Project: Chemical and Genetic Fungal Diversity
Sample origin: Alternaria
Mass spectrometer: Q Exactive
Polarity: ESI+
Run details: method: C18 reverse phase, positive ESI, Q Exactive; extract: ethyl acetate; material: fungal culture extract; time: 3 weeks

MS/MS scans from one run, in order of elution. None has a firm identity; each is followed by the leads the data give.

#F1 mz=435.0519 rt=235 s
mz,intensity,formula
107.0489,42,C7H7O+
286.0617,46,
287.0695,355,C19H11O3+
288.0742,75,
299.0692,18,
314.0564,18,
315.0643,458,C20H11O4+
316.0716,999,C20H12O4+•
317.0754,144,
329.0256,42,
343.0408,56,C21H11O3S+ (loss of C2H4O4)
347.0362,61,C20H11O4S+ (loss of C3H4O3)
355.0395,20,
371.0360,154,
372.0402,32,
399.0308,93,
417.0413,20,
435.0519,563,precursor
Identity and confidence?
Ion formula probably C23H15O7S+. This ion alone may not settle the call. (p = 0.76)

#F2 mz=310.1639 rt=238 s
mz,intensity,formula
81.0697,222,C6H9+
93.0697,132,C7H9+
95.0853,169,C7H11+
107.0853,131,C8H11+
109.0646,123,C7H9O+
119.0852,119,C9H11+
121.1009,116,
137.0594,193,C8H9O2+
139.0387,336,C7H7O3+
145.1008,133,C11H13+
150.0909,199,C9H12NO+
157.1006,123,C12H13+
171.1163,217,C13H15+
203.1061,999,C13H15O2+
217.1218,347,C14H17O2+ (loss of C2H7NO3)
218.1253,132,
265.1065,702,C14H17O5+ (loss of C2H7N)
291.1945,119,
Annotation?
Ion formula probably C16H24NO5+. (p = 0.83)

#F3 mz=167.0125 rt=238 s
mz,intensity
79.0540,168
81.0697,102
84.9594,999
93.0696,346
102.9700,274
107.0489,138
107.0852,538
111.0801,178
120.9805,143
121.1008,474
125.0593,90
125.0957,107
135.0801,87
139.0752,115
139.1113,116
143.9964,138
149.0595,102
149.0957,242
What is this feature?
Probably not a sample metabolite as such: calcium adduct ion, CaC5H7N2O2+. This scan alone may not settle the call. (p = 0.73)

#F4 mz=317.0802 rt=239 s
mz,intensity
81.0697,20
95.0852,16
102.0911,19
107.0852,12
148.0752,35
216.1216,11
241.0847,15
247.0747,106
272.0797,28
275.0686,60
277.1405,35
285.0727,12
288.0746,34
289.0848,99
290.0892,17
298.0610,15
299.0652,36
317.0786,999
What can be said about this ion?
Likely formula C20H12O4 ([M+H]+, ion C20H13O4+).

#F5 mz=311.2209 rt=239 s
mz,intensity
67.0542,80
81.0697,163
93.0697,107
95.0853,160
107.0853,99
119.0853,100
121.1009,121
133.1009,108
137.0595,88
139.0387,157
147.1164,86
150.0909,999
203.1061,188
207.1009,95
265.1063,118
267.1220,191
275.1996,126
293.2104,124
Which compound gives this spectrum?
The ion is C18H31O4+. This scan alone may not settle the call. Much of the strong signal is not assigned to this ion.

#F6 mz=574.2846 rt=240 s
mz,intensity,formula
81.0697,170,C6H9+
84.0806,158,C5H10N+
99.0438,161,C5H7O2+
102.0911,132,C5H12NO+
115.0386,138,C5H7O3+
123.1164,460,C9H15+
145.0491,47,C6H9O4+
159.0647,961,C7H11O4+
160.0680,31,
176.0910,46,C7H14NO4+
216.1224,999,C10H18NO4+
217.1259,50,
242.1382,53,C12H20NO4+
320.1327,38,
360.1640,610,C16H26NO8+
361.1672,46,
386.1785,31,
574.2835,353,precursor
What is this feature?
Ion formula probably C27H44NO12+. (p = 0.78)

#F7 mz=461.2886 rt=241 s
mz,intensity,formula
85.0658,119,
95.0866,115,
107.0503,176,
109.0660,165,
113.0609,117,
121.0645,208,C8H9O+
123.0800,131,C8H11O+
179.1062,135,C11H15O2+
311.1995,238,C21H27O2+
389.2464,208,C27H33O2+ (loss of H8O4)
407.2570,641,C27H35O3+ (loss of 3 H2O)
424.2556,177,
425.2676,999,C27H37O4+ (loss of 2 H2O)
426.2710,168,
442.2662,158,
443.2777,940,C27H39O5+ (loss of H2O)
444.2820,154,
461.2890,639,precursor
Annotation?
Likely formula C27H40O6 ([M+H]+, ion C27H41O6+). Class: Steroids and steroid derivatives. (p = 0.77)

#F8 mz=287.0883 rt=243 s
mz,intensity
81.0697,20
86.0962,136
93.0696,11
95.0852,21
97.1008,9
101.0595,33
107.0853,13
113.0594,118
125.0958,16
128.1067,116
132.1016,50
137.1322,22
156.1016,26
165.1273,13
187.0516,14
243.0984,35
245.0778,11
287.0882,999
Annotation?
Neutral losses: CO2 to 243.0984. Low-mass fragments fit 156.1016 C8H14NO2+, 132.1016 C6H14NO2+, 128.1067 C7H14NO+, 125.0958 C8H13O+, 113.0594 C6H9O2+, 107.0853 C8H11+, 101.0595 C5H9O2+, 97.1008 C7H13+, 95.0852 C7H11+, 93.0696 C7H9+, 86.0962 C5H12N+, 81.0697 C6H9+. Possible markers: 86.0962 (leucine or isoleucine immonium).
